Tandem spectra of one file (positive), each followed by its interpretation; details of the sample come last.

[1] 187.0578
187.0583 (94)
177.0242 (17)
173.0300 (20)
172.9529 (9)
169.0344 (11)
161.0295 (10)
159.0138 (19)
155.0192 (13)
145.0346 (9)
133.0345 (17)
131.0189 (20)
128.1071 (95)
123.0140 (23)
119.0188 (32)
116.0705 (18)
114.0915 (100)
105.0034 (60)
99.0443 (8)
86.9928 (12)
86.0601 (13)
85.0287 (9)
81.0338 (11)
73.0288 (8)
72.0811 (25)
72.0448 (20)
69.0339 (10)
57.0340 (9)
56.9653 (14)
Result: Tentative composition C6H12NaO5+. This spectrum alone may not be enough to confirm it. Some main peaks are unassigned, so the spectrum may be mixed. Retention 21 s.

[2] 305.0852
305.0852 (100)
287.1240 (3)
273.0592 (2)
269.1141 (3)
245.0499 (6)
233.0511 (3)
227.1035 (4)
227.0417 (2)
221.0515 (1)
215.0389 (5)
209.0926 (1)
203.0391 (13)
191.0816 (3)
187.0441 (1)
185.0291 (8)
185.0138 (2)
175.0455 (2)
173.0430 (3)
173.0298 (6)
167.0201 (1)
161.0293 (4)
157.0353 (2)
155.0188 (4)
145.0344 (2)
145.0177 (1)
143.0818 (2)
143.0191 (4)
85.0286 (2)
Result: Tentative composition C10H18NaO9+. A better scan would help confirm this. Estimated probability 0.79. Retention 19 s.
Peaks: 305.0852 precursor; 273.0592 C9H14NaO8+ loss of CH4O; 203.0391 C4H11O9+; 187.0441 C4H11O8+; 185.0291 C4H9O8+; 173.0430 C5H10NaO5+; 173.0298 C3H9O8+; 157.0353 C3H9O7+; 155.0188 C3H7O7+; 143.0191 C2H7O7+; 85.0286 C4H5O2+

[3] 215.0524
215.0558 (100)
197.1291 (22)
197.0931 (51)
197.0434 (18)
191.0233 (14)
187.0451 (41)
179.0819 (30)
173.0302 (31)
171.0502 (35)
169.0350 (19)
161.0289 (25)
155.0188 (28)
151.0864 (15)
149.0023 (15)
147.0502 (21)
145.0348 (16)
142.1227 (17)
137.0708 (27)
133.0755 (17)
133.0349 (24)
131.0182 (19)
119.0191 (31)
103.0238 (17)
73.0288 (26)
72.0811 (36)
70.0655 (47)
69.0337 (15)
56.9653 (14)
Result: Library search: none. Formula: undetermined. By mass alone: 73.0288 C3H5O2+, 69.0337 C4H5O+. Retention 22 s.

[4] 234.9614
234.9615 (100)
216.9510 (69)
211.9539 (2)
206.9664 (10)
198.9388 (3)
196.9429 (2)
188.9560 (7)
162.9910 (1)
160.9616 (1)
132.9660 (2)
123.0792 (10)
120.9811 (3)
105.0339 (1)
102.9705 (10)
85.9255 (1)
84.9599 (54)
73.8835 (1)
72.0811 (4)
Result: Reads as inorganic or metal-containing ion. Estimated probability 0.80. Retention 15 s.

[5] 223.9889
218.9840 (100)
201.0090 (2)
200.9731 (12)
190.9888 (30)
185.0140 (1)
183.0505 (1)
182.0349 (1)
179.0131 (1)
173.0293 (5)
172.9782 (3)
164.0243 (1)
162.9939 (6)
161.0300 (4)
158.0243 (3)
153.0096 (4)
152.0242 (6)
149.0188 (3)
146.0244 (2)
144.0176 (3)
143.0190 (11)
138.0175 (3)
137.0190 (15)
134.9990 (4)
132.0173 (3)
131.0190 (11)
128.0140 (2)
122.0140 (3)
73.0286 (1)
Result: Reads as metal adduct ion. Estimated probability 0.58. Retention 15 s.

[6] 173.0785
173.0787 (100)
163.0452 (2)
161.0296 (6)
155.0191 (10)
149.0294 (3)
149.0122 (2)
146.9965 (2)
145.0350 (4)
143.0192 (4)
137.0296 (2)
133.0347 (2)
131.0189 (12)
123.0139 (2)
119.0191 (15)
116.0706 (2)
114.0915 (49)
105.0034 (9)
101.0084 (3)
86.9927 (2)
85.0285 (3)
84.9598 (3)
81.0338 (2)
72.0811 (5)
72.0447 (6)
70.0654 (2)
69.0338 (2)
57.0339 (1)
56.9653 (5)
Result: Tentative composition C6H14NaO4+. A better scan would help confirm this. Retention 21 s.

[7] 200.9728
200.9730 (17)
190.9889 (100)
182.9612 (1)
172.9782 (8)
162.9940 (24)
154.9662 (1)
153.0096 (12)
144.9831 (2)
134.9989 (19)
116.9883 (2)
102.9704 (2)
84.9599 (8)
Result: Reads as calcium adduct ion (CaC8H3NO3+). Estimated probability 0.93. Retention 15 s.

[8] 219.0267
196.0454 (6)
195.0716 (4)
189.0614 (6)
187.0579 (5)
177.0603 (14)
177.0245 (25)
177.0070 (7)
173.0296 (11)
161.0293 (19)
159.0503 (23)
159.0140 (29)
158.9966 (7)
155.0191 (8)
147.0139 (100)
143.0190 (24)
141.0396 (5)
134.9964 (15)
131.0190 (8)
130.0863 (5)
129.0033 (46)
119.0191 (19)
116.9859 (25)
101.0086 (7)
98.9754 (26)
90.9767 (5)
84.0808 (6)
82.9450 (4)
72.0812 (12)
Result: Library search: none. Formula: undetermined. Retention 17 s.

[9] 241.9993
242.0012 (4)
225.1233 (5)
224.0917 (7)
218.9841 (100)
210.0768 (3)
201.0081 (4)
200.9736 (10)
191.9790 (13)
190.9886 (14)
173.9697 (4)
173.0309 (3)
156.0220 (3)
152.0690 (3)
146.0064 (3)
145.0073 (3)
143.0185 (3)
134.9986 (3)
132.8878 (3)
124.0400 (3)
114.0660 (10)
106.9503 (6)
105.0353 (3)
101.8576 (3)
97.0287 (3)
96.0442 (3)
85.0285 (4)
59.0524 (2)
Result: Reads as inorganic or metal-containing ion. Estimated probability 0.80. Retention 16 s.

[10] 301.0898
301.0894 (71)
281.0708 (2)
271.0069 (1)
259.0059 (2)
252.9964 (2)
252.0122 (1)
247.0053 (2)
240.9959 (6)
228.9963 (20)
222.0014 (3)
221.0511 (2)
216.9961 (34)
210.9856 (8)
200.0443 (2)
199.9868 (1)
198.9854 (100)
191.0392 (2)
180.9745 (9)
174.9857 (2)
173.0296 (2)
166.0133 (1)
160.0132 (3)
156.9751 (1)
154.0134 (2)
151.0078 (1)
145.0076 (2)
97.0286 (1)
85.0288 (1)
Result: Tentative composition C11H18NaO8+. This ion alone may not settle the call. Estimated probability 0.59. Retention 19 s.
Peaks: 301.0894 precursor; 228.9963 C6H6NaO8+ loss of C5H12; 216.9961 C5H6NaO8+ loss of C6H12; 198.9854 C5H4NaO7+

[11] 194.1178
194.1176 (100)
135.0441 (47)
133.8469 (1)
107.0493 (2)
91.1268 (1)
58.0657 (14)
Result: C11H16NO2+; most likely C11H16NO2 as [M]+. No structure assigned. Estimated probability 0.88. Retention 3 s.
Peaks: 194.1176 precursor; 135.0441 C8H7O2+ loss of C3H9N; 107.0493 C7H7O+ loss of C4H9NO; 58.0657 C3H8N+
Chance of each structure for C11H16NO2 [M]+: (4-carboxyphenyl)methyl-trimethylazanium, C[N+](C)(C)Cc1ccc(C(=O)O)cc1: 0.52; (3-carboxyphenyl)methyl-trimethylazanium, C[N+](C)(C)Cc1cccc(C(=O)O)c1: 0.06; other: 0.42

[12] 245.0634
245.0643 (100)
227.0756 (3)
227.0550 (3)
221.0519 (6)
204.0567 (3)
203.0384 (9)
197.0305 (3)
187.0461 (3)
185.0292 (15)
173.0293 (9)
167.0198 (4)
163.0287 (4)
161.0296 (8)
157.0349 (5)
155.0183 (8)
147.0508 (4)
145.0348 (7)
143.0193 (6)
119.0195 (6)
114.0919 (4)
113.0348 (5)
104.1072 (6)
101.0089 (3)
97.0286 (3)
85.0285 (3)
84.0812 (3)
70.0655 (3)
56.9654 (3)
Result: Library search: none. Formula: undetermined. By mass alone: 113.0348 C4H5N2O2+, 85.0285 C4H5O2+, 70.0655 C4H8N+. Possible markers: 70.0655 (proline immonium). Retention 21 s.

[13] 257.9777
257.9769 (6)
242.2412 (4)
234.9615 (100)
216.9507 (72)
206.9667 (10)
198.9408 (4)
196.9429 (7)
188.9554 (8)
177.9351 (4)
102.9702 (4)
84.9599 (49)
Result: Reads as inorganic or metal-containing ion. Estimated probability 0.80. Retention 14 s.

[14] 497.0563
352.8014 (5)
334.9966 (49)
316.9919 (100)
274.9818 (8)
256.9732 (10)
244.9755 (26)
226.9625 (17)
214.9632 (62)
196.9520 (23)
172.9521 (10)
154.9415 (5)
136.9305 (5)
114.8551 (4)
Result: Reads as inorganic or metal-containing ion. Estimated probability 0.80. Retention 21 s.

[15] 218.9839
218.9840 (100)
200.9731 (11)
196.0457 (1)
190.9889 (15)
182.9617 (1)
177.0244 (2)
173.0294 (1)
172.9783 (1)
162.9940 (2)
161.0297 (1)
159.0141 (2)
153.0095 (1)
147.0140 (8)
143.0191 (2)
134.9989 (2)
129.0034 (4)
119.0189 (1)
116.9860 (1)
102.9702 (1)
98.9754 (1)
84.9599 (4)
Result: Reads as inorganic or metal-containing ion. A better scan would help confirm this. Estimated probability 0.78. Retention 15 s.

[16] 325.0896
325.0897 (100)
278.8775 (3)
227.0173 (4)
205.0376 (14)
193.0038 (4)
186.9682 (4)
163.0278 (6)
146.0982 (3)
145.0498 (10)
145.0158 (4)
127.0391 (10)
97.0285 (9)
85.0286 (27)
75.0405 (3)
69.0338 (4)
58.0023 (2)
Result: Tentative composition C13H18NaO8+. This ion alone may not settle the call. Estimated probability 0.74. Retention 21 s.
Peaks: 325.0897 precursor; 227.0173 C7H8NaO7+ loss of C6H10O; 145.0498 C6H9O4+; 127.0391 C6H7O3+; 97.0285 C5H5O2+; 85.0286 C4H5O2+; 69.0338 C4H5O+

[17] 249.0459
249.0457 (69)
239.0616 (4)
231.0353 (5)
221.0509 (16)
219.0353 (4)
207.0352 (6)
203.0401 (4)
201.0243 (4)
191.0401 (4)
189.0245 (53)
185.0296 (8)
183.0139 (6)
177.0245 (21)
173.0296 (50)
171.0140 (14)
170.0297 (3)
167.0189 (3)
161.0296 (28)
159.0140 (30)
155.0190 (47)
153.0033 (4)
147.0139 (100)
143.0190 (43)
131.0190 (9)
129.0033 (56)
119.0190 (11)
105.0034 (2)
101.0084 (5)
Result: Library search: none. Formula: undetermined. Mass differences fit CO to 221.0509, C2H4O2 to 189.0245. Retention 17 s.

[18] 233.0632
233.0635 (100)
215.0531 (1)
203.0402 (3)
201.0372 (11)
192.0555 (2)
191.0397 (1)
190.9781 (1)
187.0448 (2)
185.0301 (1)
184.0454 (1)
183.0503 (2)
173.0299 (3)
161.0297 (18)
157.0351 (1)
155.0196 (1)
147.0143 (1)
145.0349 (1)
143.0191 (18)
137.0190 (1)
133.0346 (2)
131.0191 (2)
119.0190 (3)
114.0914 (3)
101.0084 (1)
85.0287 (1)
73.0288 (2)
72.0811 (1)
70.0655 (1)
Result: C7H14NaO7+; most likely C7H14O7 as [M+Na]+. No structure assigned. Retention 18 s.

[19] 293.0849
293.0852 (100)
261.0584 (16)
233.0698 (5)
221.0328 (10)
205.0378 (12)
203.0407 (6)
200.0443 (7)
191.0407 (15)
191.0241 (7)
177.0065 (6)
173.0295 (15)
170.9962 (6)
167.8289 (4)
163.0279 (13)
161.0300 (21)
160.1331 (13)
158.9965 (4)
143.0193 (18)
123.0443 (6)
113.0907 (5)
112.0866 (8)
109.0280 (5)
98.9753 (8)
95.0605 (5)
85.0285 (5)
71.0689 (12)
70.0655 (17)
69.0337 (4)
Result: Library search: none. Formula: undetermined. Mass differences fit CH4O to 261.0584. By mass alone: 123.0443 C7H7O2+, 112.0866 C5H10N3+, 109.0280 C6H5O2+, 95.0605 C5H7N2+, 85.0285 C4H5O2+, 70.0655 C4H8N+, 69.0337 C4H5O+. Possible markers: 70.0655 (proline immonium). Retention 21 s.

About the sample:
Sample origin: Homo sapiens
Instrument: Q Exactive
Time: day 13
Material: feces swab
Extract: ethanol-water (9:1)
Method: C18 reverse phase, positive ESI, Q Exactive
Clinical group: Staphylococcus aureus device infection
Treatment: bacteriophage therapy with antibiotics
Dataset: Bacteriophage
Tags: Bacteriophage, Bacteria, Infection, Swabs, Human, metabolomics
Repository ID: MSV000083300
